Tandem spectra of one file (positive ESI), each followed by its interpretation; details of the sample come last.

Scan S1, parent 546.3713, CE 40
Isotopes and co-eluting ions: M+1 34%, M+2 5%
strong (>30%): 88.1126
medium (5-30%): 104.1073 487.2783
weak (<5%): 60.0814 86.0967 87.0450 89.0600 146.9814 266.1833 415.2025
Formula candidates: C31H52N3O3S+ (score 0.18, explains 79%). Fragments with one fitting formula: 104.1073 C5H14NO+, 88.1126 C5H14N+. Possible markers: 104.1073 (choline). Elutes at 2.1 min.

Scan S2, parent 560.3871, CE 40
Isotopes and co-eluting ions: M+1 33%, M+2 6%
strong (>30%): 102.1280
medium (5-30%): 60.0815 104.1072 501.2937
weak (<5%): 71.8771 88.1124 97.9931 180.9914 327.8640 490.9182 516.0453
Fragments with one fitting formula: 104.1072 C5H14NO+, 102.1280 C6H16N+, 60.0815 C3H10N+. Possible markers: 104.1072 (choline). Elutes at 2.1 min.

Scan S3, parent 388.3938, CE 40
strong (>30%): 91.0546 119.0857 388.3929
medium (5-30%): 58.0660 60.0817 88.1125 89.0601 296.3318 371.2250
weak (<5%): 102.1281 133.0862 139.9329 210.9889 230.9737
Likely N-Benzyldimethylstearyl ammonium, CCCCCCCCCCCCCCCCCC[N+](C)(C)Cc1ccccc1 or a close isomer (C27H50N, [M]+). Class: Benzene and substituted derivatives. (p = 0.80) The spectrum may be mixed. Elutes at 1.7 min.
Peak formulas, by exact mass: 58.0660: C3H8N+ | 60.0817: C3H10N+ | 88.1125: C5H14N+ | 91.0546: C7H7+ | 102.1281: C6H16N+ | 119.0857: C9H11+ | 296.3318: C20H42N+ | 388.3929: C27H50N+ (precursor)
Candidates for C27H50N [M]+, with the chance of each: N-Benzyldimethylstearyl ammonium, CCCCCCCCCCCCCCCCCC[N+](C)(C)Cc1ccccc1: 0.80 | hexadecyl-dimethyl-(1-phenylpropan-2-yl)azanium, CCCCCCCCCCCCCCCC[N+](C)(C)C(C)Cc1ccccc1: 0.12 | something else: 0.08

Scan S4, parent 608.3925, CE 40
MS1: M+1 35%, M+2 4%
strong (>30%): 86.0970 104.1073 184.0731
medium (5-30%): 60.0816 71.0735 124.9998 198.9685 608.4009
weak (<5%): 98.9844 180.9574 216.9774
Tentatively the lipid PC 22:1;O (C30H58NO9P, [M+H]+). (p = 0.78). Elutes at 1.7 min.
Peak formulas, by exact mass: 60.0816: C3H10N+ | 86.0970: C5H12N+ | 104.1073: C5H14NO+ | 124.9998: C2H6O4P+ | 184.0731: C5H15NO4P+ | 608.4009: C30H59NO9P+ (precursor)

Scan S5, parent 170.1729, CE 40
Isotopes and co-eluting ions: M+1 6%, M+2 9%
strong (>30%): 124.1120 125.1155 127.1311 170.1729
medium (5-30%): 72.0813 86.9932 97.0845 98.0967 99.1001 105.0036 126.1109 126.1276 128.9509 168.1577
The ion is C10H21N2+. The selected precursor is its M+1 isotope peak. Elutes at 2.2 min.

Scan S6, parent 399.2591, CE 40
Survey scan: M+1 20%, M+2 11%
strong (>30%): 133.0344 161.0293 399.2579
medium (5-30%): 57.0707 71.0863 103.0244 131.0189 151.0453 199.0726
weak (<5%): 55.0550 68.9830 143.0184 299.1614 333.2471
Fragments with one fitting formula: 71.0863 C5H11+, 57.0707 C4H9+. Elutes at 2.0 min.

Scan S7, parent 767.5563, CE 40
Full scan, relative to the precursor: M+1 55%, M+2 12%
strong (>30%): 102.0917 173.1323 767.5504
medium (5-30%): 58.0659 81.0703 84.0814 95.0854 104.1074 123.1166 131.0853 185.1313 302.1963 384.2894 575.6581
Fragments with one fitting formula: 131.0853 C10H11+, 123.1166 C9H15+, 104.1074 C5H14NO+, 95.0854 C7H11+, 84.0814 C5H10N+, 81.0703 C6H9+, 58.0659 C3H8N+. Possible markers: 84.0814 (lysine or pipecolate immonium). Elutes at 1.9 min.

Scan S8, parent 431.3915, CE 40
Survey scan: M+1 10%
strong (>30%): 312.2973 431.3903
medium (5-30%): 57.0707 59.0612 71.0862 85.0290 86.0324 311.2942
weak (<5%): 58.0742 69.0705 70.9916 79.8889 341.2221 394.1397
Tentative composition C25H52NO4+. The selected precursor is its M+1 isotope peak. Elutes at 1.9 min.

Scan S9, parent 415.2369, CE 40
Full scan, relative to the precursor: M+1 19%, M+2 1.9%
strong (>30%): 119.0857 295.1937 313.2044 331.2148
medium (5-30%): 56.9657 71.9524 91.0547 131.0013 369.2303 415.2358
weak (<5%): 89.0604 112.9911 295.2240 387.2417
Fragments with one fitting formula: 119.0857 C9H11+, 91.0547 C7H7+. Elutes at 2.0 min.

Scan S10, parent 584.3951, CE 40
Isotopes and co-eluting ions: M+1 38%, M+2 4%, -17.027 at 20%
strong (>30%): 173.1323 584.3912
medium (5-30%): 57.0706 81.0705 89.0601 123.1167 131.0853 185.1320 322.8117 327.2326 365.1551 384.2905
Formula candidates: C35H54NO6+ (score 0.47, explains 89%); C28H59NO9P+ (score 0.17, explains 89%). Fragments with one fitting formula: 131.0853 C10H11+, 123.1167 C9H15+, 89.0601 C4H9O2+, 81.0705 C6H9+, 57.0706 C4H9+. Elutes at 2.1 min.

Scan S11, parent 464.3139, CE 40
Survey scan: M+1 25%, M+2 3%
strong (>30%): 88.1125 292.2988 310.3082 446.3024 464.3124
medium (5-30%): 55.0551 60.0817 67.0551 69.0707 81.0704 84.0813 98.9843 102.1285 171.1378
The ion is C23H47NO6P+. (p = 0.97). Elutes at 1.6 min.
Peak formulas, by exact mass: 55.0551: C4H7+ | 60.0817: C3H10N+ | 67.0551: C5H7+ | 69.0707: C5H9+ | 81.0704: C6H9+ | 84.0813: C5H10N+ | 88.1125: C5H14N+ | 98.9843: H4O4P+ | 102.1285: C6H16N+ | 171.1378: C10H19O2+ | 446.3024: C23H45NO5P+ | 464.3124: C23H47NO6P+ (precursor)

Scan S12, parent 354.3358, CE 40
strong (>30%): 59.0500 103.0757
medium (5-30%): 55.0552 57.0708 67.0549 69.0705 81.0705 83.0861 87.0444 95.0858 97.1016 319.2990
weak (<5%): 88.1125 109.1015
Tentative composition C22H44NO2+. (p = 0.50) The spectrum may be mixed. Elutes at 1.8 min.
Peak formulas, by exact mass: 55.0552: C4H7+ | 57.0708: C4H9+ | 59.0500: C3H7O+ | 67.0549: C5H7+ | 69.0705: C5H9+ | 81.0705: C6H9+ | 83.0861: C6H11+ | 87.0444: C4H7O2+ | 95.0858: C7H11+ | 97.1016: C7H13+ | 103.0757: C5H11O2+ | 109.1015: C8H13+ | 319.2990: C22H39O+

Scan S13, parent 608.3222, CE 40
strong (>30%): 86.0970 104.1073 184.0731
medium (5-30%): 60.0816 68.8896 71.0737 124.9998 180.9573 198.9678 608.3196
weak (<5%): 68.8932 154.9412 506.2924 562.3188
Fragments with one fitting formula: 104.1073 C5H14NO+, 86.0970 C5H12N+, 60.0816 C3H10N+. Possible markers: 104.1073 (choline). The spectrum may be mixed. Elutes at 1.8 min.

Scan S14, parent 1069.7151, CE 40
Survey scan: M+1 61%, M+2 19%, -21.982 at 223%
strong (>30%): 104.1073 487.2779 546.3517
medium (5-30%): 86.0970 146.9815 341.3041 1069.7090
The ion is C52H108N2NaO14P2+. Class: Glycerophospholipids. (p = 0.99). Elutes at 1.8 min.
Peak formulas, by exact mass: 86.0970: C5H12N+ | 104.1073: C5H14NO+ | 341.3041: C21H41O3+ | 1069.7090: C52H108N2NaO14P2+ (precursor)

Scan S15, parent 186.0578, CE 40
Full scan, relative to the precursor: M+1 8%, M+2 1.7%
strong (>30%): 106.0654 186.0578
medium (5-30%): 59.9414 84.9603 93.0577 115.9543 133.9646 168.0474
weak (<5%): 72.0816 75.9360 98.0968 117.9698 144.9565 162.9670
Tentative composition C8H12NO2S+. The call may need more than this one scan. (p = 0.70). Elutes at 1.5 min.
Peak formulas, by exact mass: 72.0816: C4H10N+ | 93.0577: C6H7N+• | 98.0968: C6H12N+ | 106.0654: C7H8N+ | 168.0474: C8H10NOS+ | 186.0578: C8H12NO2S+ (precursor)

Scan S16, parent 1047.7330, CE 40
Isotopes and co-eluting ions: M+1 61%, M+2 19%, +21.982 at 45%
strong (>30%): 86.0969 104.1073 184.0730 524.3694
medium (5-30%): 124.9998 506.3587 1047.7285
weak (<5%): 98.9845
The ion is C52H109N2O14P2+. Class: Glycerophospholipids. (p = 0.99). Elutes at 1.8 min.
Peak formulas, by exact mass: 86.0969: C5H12N+ | 104.1073: C5H14NO+ | 124.9998: C2H6O4P+ | 184.0730: C5H15NO4P+ | 1047.7285: C52H109N2O14P2+ (precursor)

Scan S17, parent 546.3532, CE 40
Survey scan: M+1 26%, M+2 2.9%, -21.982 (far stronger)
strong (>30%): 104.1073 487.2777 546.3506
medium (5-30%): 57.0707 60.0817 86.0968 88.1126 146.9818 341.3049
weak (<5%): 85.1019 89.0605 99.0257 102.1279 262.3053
C26H54NNaO7P+; most likely C26H54NO7P as [M+Na]+. No structure assigned. Class: Glycerophospholipids. (p = 0.96). Elutes at 1.9 min.
Peak formulas, by exact mass: 57.0707: C4H9+ | 60.0817: C3H10N+ | 85.1019: C6H13+ | 86.0968: C5H12N+ | 88.1126: C5H14N+ | 102.1279: C6H16N+ | 104.1073: C5H14NO+ | 146.9818: C2H5NaO4P+ | 341.3049: C21H41O3+ | 546.3506: C26H54NNaO7P+ (precursor)

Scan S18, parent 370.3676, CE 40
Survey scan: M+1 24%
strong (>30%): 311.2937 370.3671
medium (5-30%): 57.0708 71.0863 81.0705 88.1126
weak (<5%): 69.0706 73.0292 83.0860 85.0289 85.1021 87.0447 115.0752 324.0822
Likely Choline stearate, CCCCCCCCCCCCCCCCCC(=O)OCC[N+](C)(C)C or a close isomer (C23H48NO2, [M]+). Class: Organonitrogen compounds. (p = 0.75). Elutes at 1.9 min.
Peak formulas, by exact mass: 57.0708: C4H9+ | 69.0706: C5H9+ | 71.0863: C5H11+ | 81.0705: C6H9+ | 83.0860: C6H11+ | 85.0289: C4H5O2+ | 88.1126: C5H14N+ | 115.0752: C6H11O2+ | 311.2937: C20H39O2+ | 370.3671: C23H48NO2+ (precursor)
Candidates for C23H48NO2 [M]+, with the chance of each: Choline stearate, CCCCCCCCCCCCCCCCCC(=O)OCC[N+](C)(C)C: 0.75 | something else: 0.25

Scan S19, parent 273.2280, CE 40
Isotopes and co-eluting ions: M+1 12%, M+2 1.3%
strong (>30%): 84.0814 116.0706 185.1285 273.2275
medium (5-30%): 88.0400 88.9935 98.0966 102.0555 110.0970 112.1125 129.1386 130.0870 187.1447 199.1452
C13H29N4O2+; most likely C13H28N4O2 as [M+H]+. No structure assigned. (p = 0.79). Elutes at 1.5 min.
Peak formulas, by exact mass: 84.0814: C5H10N+ | 88.0400: C3H6NO2+ | 98.0966: C6H12N+ | 102.0555: C4H8NO2+ | 110.0970: C7H12N+ | 112.1125: C7H14N+ | 116.0706: C5H10NO2+ | 129.1386: C7H17N2+ | 130.0870: C6H12NO2+ | 185.1285: C9H17N2O2+ | 187.1447: C9H19N2O2+ | 199.1452: C10H19N2O2+ | 273.2275: C13H29N4O2+ (precursor)

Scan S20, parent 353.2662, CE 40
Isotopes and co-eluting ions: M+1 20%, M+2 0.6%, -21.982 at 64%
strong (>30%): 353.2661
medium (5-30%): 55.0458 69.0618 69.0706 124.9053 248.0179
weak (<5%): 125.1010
Tentative composition C19H38NaO4+. A better scan would help confirm this. Elutes at 2.0 min.

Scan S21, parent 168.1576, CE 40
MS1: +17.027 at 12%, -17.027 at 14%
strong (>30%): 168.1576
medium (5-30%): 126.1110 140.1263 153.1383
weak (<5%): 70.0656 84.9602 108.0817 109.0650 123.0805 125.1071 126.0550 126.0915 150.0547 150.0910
The ion is C10H19N2+. The selected precursor is its M+1 isotope peak. Elutes at 1.9 min.

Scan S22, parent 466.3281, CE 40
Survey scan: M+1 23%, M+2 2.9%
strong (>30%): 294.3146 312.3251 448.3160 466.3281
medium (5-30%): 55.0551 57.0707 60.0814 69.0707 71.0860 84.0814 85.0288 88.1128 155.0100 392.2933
The ion is C23H49NO6P+. Elutes at 2.2 min.

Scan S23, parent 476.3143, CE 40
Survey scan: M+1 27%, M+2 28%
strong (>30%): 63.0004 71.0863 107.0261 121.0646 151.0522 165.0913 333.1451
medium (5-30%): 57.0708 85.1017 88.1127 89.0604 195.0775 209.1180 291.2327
Fragments with one fitting formula: 89.0604 C4H9O2+, 88.1127 C5H14N+, 85.1017 C6H13+, 71.0863 C5H11+, 57.0708 C4H9+. Possible markers: 89.0604 (polyethylene glycol unit). Elutes at 1.6 min.

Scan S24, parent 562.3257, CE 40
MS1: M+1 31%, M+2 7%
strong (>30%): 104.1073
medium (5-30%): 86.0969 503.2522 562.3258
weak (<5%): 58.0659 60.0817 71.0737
Tentatively the lipid LPC 18:0 (C26H54NO7P, [M+K]+). (p = 0.56). Elutes at 1.8 min.
Peak formulas, by exact mass: 86.0969: C5H12N+ | 104.1073: C5H14NO+ | 503.2522: C23H45KO7P+ | 562.3258: C26H54KNO7P+ (precursor)

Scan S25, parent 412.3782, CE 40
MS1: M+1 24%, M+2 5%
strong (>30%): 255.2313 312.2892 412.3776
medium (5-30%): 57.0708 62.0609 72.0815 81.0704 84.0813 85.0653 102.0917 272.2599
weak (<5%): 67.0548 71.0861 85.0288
Tentative composition C25H50NO3+. (p = 0.70). Elutes at 1.5 min.
Peak formulas, by exact mass: 57.0708: C4H9+ | 62.0609: C2H8NO+ | 67.0548: C5H7+ | 71.0861: C5H11+ | 72.0815: C4H10N+ | 81.0704: C6H9+ | 84.0813: C5H10N+ | 85.0288: C4H5O2+ | 85.0653: C5H9O+ | 102.0917: C5H12NO+ | 255.2313: C16H31O2+ | 272.2599: C16H34NO2+ | 312.2892: C19H38NO2+ | 412.3776: C25H50NO3+ (precursor)

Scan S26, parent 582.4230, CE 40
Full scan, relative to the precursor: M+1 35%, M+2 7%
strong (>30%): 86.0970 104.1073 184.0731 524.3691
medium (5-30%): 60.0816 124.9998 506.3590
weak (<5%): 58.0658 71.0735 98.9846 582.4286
Fragments with one fitting formula: 104.1073 C5H14NO+, 86.0970 C5H12N+, 60.0816 C3H10N+. Possible markers: 104.1073 (choline). Elutes at 1.8 min.

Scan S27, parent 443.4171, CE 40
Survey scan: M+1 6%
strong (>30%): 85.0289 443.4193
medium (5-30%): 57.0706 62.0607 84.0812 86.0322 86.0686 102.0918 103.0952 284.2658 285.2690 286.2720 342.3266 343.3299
Fragments with one fitting formula: 85.0289 C4H5O2+, 84.0812 C5H10N+, 62.0607 C2H8NO+, 57.0706 C4H9+. Possible markers: 84.0812 (lysine or pipecolate immonium). Elutes at 2.2 min.

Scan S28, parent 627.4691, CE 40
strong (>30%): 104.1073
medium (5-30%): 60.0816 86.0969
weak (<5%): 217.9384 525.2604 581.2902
Fragments with one fitting formula: 104.1073 C5H14NO+, 86.0969 C5H12N+, 60.0816 C3H10N+. Possible markers: 104.1073 (choline). The spectrum may be mixed. Elutes at 1.8 min.

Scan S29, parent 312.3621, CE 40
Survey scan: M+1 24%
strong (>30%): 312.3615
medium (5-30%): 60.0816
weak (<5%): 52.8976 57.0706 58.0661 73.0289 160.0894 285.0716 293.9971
Likely trimethyl(octadecyl)azanium, CCCCCCCCCCCCCCCCCC[N+](C)(C)C or a close isomer (C21H46N, [M]+). (p = 0.74). Elutes at 1.7 min.
Peak formulas, by exact mass: 57.0706: C4H9+ | 58.0661: C3H8N+ | 60.0816: C3H10N+ | 312.3615: C21H46N+ (precursor)
Candidates for C21H46N [M]+, with the chance of each: trimethyl(octadecyl)azanium, CCCCCCCCCCCCCCCCCC[N+](C)(C)C: 0.74 | something else: 0.26

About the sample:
Source: Mus musculus
Instrument: Thermo Q Exactive Plus Orbitrap
Sample: genotype: Fgf21 floxed control (wild type); time: 3 days post-surgery; material: heart; treatment: transverse aortic constriction; method: positive ion mode, reversed phase C18; chromatography: Reversed phase; ACQUITY UPLC CSH C18 (100 x 2.1mm,1.7um)
Dataset: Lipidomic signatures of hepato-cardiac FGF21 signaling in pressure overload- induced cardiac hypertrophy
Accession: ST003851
